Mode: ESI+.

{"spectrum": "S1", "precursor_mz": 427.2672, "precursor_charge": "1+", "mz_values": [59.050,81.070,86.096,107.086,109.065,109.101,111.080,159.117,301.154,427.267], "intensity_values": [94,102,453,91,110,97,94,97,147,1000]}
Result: Small ions: 159.117 C12H15+, 111.080 C7H11O+, 109.101 C8H13+, 109.065 C7H9O+, 107.086 C8H11+, 86.096 C5H12N+, 81.070 C6H9+, 59.050 C3H7O+. Retention time: 238 s.

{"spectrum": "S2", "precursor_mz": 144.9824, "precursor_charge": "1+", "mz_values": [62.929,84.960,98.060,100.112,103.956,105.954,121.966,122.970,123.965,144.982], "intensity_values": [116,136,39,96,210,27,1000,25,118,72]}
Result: Likely inorganic or metal-containing ion. Retention time: 239 s.

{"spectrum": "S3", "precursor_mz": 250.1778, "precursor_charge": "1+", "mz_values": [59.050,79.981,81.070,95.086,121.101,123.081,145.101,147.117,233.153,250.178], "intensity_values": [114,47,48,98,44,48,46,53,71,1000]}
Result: [M+Na]+ of C13H25NO2; a weak lead is 13-aminotridec-8-enoic acid, NCCCCC=CCCCCCCC(=O)O or something close to it. Likely class: Fatty Acyls. Another ion of the same compound would help confirm this. Retention time: 244 s.

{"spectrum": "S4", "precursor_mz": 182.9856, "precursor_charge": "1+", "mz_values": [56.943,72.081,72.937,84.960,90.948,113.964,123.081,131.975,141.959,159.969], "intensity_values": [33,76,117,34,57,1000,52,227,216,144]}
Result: Likely inorganic or metal-containing ion. Retention time: 247 s.

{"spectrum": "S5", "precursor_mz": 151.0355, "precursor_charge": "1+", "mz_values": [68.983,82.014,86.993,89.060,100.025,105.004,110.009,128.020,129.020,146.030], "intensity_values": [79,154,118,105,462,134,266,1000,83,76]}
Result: Likely magnesium adduct ion: MgC5H7N2O2+. Retention time: 249 s.

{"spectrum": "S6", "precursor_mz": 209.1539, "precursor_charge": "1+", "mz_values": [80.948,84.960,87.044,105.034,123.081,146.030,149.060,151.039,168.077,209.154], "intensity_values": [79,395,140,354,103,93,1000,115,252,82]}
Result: Ion formula C13H21O2+; adduct and structure open. A better scan would help confirm this. Some main peaks are unassigned, so the spectrum may be mixed. Retention time: 252 s.

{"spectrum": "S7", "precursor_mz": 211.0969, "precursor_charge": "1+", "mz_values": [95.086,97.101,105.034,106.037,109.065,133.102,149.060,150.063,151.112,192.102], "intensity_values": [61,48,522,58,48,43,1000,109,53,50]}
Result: [M+H]+ of C11H14O4; a weak lead is 2-(2-Hydroxyethoxy)ethyl benzoate, O=C(OCCOCCO)c1ccccc1 or something close to it. Retention time: 254 s.
Chance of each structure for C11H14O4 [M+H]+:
2-(2-Hydroxyethoxy)ethyl benzoate, O=C(OCCOCCO)c1ccccc1 42%
something else 58%

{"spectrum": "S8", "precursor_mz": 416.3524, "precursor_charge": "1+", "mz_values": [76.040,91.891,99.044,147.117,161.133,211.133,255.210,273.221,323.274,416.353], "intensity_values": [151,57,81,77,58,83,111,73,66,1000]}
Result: [M+H]+ of C27H45NO2; a weak lead is Tomatidine, CC1CCC2(NC1)OC1CC3C4CCC5CC(O)CCC5(C)C4CCC3(C)C1C2C or something close to it. A better scan would help confirm this. Retention time: 258 s.
Chance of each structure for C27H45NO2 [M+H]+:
Tomatidine, CC1CCC2(NC1)OC1CC3C4CCC5CC(O)CCC5(C)C4CCC3(C)C1C2C 36%
CC1=C(CCC(C)CN)OC2CC3C4CCC5CC(O)CCC5(C)C4CCC3(C)C12 12%
Jurubidine, CC1CCC2(OC1)OC1CC3C4CCC5CC(N)CCC5(C)C4CCC3(C)C1C2C 10%
Teinemine, CC1CCC(C(C)C2C(O)CC3C4CC=C5CC(O)CCC5(C)C4CCC32C)NC1 3%
something else 39%

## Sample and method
Organism: Homo sapiens
Acquired on: Q Exactive
Study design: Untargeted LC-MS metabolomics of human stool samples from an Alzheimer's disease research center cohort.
Material: stool
Project: U19 Stanford ADRC Samples
